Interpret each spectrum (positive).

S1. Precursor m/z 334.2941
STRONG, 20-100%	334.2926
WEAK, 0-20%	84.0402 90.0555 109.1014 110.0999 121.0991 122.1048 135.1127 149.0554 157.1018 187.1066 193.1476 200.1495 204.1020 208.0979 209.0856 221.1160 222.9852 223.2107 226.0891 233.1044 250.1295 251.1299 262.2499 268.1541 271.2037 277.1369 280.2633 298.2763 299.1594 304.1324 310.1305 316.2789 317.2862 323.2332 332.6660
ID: Ion formula probably C18H40NO4+. A better scan would help confirm this. tR 6.1 min.

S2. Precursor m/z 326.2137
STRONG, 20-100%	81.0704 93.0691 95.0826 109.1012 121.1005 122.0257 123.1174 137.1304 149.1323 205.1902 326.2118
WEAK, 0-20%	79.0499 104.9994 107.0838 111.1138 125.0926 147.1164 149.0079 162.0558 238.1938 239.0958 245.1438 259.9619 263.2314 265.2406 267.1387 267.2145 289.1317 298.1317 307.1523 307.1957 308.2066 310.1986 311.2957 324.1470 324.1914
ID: Ion formula probably C18H32NO2S+. Confidence 0.80. tR 6.1 min.
Assigned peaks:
81.0704 C6H9+
93.0691 C7H9+
104.9994 C3H5O2S+
107.0838 C8H11+
109.1012 C8H13+
121.1005 C9H13+
122.0257 C3H8NO2S+
123.1174 C9H15+
137.1304 C10H17+
147.1164 C11H15+
149.1323 C11H17+
162.0558 C6H12NO2S+
267.1387 C15H23O2S+ (loss of C3H9N)
267.2145 C17H31S+ (loss of CHNO2)
326.2118 C18H32NO2S+ precursor
Structure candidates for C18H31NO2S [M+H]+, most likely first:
S-farnesylcysteine, CC(C)=CCCC(C)=CCCC(C)=CCSCC(N)C(=O)O 0.39
CC(C)=CCCC(C)=CCCC(C)=CCNC(CS)C(=O)O 0.09
CC(C)=CCCC(C)=CCCC(C)=CCSCCC(=O)NO 0.06
something else 0.46

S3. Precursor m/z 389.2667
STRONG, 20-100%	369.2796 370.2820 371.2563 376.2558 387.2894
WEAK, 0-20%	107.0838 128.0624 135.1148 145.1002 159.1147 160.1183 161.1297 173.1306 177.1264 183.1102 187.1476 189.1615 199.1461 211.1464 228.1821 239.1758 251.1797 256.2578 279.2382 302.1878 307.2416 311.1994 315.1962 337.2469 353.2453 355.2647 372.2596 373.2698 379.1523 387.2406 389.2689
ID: Ion formula probably C24H37O4+. tR 6.1 min.

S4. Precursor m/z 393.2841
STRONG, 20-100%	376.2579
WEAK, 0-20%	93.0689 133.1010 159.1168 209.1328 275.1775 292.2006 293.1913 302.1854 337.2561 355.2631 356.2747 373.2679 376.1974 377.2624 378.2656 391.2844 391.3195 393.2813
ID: Tentatively CC(C)(C)C(=O)Nc1cc(NC(=O)C(C)(C)C)cc(NC(=O)C(C)(C)C)c1 (C21H33N3O3, [M+NH4]+). Likely class: Benzene and substituted derivatives. Confidence 0.62. tR 6.1 min.
Assigned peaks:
209.1328 C16H17+
292.2006 C16H26N3O2+
376.2579 C21H34N3O3+ (loss of NH3)
393.2813 C21H37N4O3+ precursor
Structure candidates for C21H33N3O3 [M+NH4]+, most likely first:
CC(C)(C)C(=O)Nc1cc(NC(=O)C(C)(C)C)cc(NC(=O)C(C)(C)C)c1 0.62
N-[3,5-bis(2-methylbutanoylamino)phenyl]-2-methylbutanamide, CCC(C)C(=O)Nc1cc(NC(=O)C(C)CC)cc(NC(=O)C(C)CC)c1 0.05
something else 0.33

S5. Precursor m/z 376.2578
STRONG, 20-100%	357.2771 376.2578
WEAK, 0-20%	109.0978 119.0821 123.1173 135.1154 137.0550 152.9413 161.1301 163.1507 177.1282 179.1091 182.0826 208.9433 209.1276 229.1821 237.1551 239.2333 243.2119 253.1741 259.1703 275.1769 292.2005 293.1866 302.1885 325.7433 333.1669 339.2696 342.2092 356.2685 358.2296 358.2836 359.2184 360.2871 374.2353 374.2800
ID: Ion formula probably C21H34N3O3+. A better scan would help confirm this. tR 6.1 min.

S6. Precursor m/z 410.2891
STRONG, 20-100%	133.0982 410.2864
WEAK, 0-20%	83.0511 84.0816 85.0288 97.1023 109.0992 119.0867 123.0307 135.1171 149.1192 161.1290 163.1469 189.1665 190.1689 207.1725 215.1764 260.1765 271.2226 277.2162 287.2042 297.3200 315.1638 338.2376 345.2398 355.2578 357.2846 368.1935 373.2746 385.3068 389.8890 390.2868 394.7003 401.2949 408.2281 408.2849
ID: Ion formula probably C23H40NO5+. A better scan would help confirm this. tR 6.1 min.

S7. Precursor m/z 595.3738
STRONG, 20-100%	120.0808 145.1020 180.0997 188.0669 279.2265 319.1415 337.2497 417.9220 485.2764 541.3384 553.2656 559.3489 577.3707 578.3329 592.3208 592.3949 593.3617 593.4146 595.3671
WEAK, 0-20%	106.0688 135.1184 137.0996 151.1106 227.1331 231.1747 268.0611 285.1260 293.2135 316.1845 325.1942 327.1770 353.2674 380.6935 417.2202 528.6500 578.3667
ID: [M+H]+ of C35H50N2O6; probably Trp-CA, CC(CCC(=O)NC(Cc1c[nH]c2ccccc12)C(=O)O)C1CCC2C3C(O)CC4CC(O)CCC4(C)C3CC(O)C12C or a near isomer. A better scan would help confirm this. Confidence 0.75. tR 6.1 min.
Assigned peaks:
120.0808 C8H10N+
151.1106 C10H15O+
180.0997 C10H14NO2+
231.1747 C16H23O+
279.2265 C13H31N2O4+
285.1260 C21H17O+
319.1415 C20H19N2O2+
325.1942 C25H25+
327.1770 C17H27O6+
337.2497 C24H33O+
353.2674 C21H37O4+
417.2202 C24H33O6+
541.3384 C35H45N2O3+ (loss of 3 H2O)
559.3489 C35H47N2O4+ (loss of 2 H2O)
595.3671 C35H51N2O6+ precursor
Structure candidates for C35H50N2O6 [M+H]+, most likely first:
Trp-CA, CC(CCC(=O)NC(Cc1c[nH]c2ccccc12)C(=O)O)C1CCC2C3C(O)CC4CC(O)CCC4(C)C3CC(O)C12C 0.26
CC(CCC(=O)n1cc(CC(N)C(=O)O)c2ccccc21)C1CCC2C3C(O)CC4CC(O)CCC4(C)C3CC(O)C12C 0.03
something else 0.71

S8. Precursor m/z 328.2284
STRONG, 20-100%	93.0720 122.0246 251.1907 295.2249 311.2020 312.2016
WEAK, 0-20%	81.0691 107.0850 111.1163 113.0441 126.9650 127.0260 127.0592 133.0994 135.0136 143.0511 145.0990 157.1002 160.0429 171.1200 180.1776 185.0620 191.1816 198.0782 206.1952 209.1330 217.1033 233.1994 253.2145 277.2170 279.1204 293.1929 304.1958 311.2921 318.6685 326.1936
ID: Neutral losses: NH3 to 311.2020. By mass alone: 157.1002 C12H13+, 111.1163 C8H15+, 107.0850 C8H11+. Tentative formulas, best first: C18H34NO2S+ 0.11. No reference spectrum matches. tR 6.1 min.

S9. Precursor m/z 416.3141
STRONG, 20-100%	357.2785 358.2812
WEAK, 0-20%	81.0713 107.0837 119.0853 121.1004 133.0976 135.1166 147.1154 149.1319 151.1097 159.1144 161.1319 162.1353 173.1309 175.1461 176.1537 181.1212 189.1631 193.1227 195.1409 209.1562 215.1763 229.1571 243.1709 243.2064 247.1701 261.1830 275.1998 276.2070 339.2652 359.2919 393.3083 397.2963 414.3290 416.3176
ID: Ion formula probably C26H42NO3+. Likely class: Steroids and steroid derivatives. A better scan would help confirm this. Confidence 0.81. tR 6.1 min.
Assigned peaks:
119.0853 C9H11+
121.1004 C9H13+
135.1166 C10H15+
147.1154 C11H15+
149.1319 C11H17+
159.1144 C12H15+
161.1319 C12H17+
175.1461 C13H19+
215.1763 C16H23+
339.2652 C24H35O+ (loss of C2H7NO2)
357.2785 C24H37O2+ (loss of C2H5NO)
416.3176 C26H42NO3+ precursor

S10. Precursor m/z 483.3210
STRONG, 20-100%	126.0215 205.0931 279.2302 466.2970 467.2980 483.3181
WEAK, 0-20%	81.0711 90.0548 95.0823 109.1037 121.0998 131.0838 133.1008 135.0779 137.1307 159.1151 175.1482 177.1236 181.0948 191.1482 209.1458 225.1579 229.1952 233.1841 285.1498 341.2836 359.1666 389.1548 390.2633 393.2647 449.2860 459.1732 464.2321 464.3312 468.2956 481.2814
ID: By mass alone: 133.1008 C10H13+, 90.0548 C3H8NO2+. Tentative formulas, best first: C24H48N2NaO4S+ 0.11. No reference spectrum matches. tR 6.2 min.

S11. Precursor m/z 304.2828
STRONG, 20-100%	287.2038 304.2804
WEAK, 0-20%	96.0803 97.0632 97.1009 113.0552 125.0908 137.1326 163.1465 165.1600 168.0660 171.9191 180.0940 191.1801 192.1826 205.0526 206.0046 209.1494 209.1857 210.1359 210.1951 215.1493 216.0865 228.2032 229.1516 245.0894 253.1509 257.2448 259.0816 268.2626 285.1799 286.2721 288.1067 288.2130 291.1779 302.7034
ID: Ion formula probably C17H38NO3+. A better scan would help confirm this. tR 6.2 min.

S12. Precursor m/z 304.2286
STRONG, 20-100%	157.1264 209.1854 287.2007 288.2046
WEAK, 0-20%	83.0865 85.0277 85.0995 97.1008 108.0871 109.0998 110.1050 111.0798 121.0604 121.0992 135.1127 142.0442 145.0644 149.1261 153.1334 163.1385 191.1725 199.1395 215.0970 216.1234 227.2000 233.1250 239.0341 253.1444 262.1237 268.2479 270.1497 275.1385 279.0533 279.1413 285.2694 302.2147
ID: Ion formula probably C19H30NO2+. A better scan would help confirm this. Confidence 0.77. tR 6.2 min.
Assigned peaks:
83.0865 C6H11+
85.0277 C4H5O2+
85.0995 C6H13+
97.1008 C7H13+
109.0998 C8H13+
111.0798 C7H11O+
121.0992 C9H13+
145.0644 C10H9O+
227.2000 C14H27O2+ (loss of C5H3N)
287.2007 C19H27O2+ (loss of NH3)

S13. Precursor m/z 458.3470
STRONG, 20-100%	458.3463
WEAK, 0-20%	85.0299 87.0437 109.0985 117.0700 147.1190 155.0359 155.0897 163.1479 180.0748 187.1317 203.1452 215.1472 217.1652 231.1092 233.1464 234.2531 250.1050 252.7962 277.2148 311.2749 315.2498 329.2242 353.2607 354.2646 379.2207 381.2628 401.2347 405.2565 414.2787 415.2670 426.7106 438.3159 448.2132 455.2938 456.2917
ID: Ion formula probably C25H48NO6+. A better scan would help confirm this. tR 6.3 min.

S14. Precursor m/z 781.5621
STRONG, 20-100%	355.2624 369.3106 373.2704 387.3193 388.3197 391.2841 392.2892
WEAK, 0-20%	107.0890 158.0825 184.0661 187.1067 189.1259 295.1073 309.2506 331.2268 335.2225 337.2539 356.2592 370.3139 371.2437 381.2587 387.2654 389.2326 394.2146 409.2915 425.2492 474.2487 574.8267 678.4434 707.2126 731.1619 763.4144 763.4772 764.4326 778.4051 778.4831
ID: The ion is C48H77O8+. A better scan would help confirm this. Confidence 0.92. tR 6.3 min.
Assigned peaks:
189.1259 C13H17O+
295.1073 C22H15O+
331.2268 C21H31O3+
335.2225 C20H31O4+
337.2539 C17H37O6+
355.2624 C24H35O2+
369.3106 C26H41O+
371.2437 C20H35O6+
373.2704 C24H37O3+
387.2654 C28H35O+
387.3193 C26H43O2+
389.2326 C23H33O5+
391.2841 C24H39O4+
409.2915 C24H41O5+
425.2492 C23H37O7+

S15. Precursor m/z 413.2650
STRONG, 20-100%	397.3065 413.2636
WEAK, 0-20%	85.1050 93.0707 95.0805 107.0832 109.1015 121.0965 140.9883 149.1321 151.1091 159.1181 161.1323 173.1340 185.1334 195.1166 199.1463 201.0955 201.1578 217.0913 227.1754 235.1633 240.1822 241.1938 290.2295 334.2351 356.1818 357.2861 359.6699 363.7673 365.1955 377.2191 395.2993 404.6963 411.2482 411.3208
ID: Ion formula probably C24H38NaO4+. A better scan would help confirm this. tR 6.3 min.

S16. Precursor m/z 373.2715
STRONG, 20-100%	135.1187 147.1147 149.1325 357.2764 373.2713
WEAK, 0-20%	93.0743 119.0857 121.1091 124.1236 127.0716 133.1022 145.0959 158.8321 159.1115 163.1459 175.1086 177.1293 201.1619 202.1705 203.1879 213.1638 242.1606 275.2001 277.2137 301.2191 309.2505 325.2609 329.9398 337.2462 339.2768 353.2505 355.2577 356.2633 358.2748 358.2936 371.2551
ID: The ion is C24H37O3+. tR 6.3 min.

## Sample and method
Species: Mus musculus
Mass spectrometer: maXis
Preparation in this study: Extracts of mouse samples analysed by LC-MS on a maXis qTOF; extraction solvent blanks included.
Genotype: wild type
Model: MUP-uPA
Data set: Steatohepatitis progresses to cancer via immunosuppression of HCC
